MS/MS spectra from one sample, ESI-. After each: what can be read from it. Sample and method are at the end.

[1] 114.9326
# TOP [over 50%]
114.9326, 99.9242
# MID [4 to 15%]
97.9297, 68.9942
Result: Likely inorganic or metal-containing ion. This scan alone may not settle the call. Confidence 0.78. RT = 1.5 min Collision energy 21.5.

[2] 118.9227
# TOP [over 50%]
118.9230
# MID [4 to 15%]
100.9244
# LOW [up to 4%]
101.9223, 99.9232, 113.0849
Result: Likely inorganic or metal-containing ion. Confidence 0.80. The spectrum may be mixed. RT = 1.5 min Collision energy 21.5.

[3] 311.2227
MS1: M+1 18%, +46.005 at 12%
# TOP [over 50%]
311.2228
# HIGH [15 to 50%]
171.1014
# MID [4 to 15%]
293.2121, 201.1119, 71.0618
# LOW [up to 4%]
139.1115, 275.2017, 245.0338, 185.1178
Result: The ion is C18H31O4-. This scan alone may not settle the call. RT = 1.5 min Collision energy 21.5.

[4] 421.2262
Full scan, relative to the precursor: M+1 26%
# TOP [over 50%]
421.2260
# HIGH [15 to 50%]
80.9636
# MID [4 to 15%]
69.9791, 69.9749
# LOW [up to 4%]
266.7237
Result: The ion is C20H37O7S-. This scan alone may not settle the call. RT = 1.5 min Collision energy 21.5.

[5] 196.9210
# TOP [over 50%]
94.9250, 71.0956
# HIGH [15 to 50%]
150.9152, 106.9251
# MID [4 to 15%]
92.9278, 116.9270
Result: Likely inorganic or metal-containing ion. Confidence 0.80. RT = 1.5 min Collision energy 21.5.

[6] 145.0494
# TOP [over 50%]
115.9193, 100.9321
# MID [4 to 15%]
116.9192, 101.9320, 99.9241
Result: Likely inorganic or metal-containing ion. Confidence 0.80. The spectrum may be mixed. RT = 1.5 min Collision energy 21.5.

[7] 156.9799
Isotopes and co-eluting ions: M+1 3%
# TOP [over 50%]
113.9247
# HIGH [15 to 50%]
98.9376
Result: Likely inorganic or metal-containing ion. Confidence 0.80. RT = 1.5 min Collision energy 21.5.

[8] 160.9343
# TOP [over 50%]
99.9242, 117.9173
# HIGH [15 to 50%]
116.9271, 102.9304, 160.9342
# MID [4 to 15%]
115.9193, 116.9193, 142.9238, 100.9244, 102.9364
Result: Likely inorganic or metal-containing ion. Confidence 0.80. The spectrum may be mixed. RT = 1.5 min Collision energy 21.5.

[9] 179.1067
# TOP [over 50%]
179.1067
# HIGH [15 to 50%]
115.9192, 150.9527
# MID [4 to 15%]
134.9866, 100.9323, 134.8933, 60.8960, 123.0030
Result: Likely inorganic or metal-containing ion. Confidence 0.80. RT = 1.6 min Collision energy 21.5.

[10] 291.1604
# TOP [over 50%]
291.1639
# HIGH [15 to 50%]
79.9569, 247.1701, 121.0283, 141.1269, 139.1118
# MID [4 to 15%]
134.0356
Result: Ion formula probably C17H23O4-. The spectrum may be mixed. RT = 1.6 min Collision energy 21.5.

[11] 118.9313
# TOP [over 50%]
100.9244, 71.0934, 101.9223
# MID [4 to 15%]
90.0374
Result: Likely inorganic or metal-containing ion. Confidence 0.80. The spectrum may be mixed. RT = 1.6 min Collision energy 21.5.

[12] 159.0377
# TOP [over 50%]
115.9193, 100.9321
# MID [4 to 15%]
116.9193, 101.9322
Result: Likely inorganic or metal-containing ion. Confidence 0.80. The spectrum may be mixed. RT = 1.6 min Collision energy 21.5.

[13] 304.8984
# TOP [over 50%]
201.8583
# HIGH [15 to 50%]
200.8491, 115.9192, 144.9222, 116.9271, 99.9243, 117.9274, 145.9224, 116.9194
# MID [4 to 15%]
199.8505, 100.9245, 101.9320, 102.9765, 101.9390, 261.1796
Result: Likely inorganic or metal-containing ion. Confidence 0.80. RT = 1.6 min Collision energy 21.5.

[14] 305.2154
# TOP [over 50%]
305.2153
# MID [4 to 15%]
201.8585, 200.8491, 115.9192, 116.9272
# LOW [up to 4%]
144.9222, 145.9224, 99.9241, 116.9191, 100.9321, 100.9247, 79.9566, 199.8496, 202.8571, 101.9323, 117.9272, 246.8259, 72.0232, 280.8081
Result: Ion formula probably C16H33O3S-. The spectrum may be mixed. RT = 1.6 min Collision energy 21.5.

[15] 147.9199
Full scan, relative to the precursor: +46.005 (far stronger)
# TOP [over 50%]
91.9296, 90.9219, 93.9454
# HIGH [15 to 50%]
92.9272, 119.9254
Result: Likely inorganic or metal-containing ion. Confidence 0.80. RT = 1.6 min Collision energy 21.5.

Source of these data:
Source: Solanum lycopersicum
MS platform: Thermo Q Exactive Plus Orbitrap
Sample: strain: Moneymaker; extract: isopropanol/chloroform/methanol lipid extraction; material: roots; method: C30 reversed phase, negative mode; treatment: control (no waterlogging); chromatography: Reversed phase; Thermo Accucore C30 (150 x 2.1mm,2.6um)
Project: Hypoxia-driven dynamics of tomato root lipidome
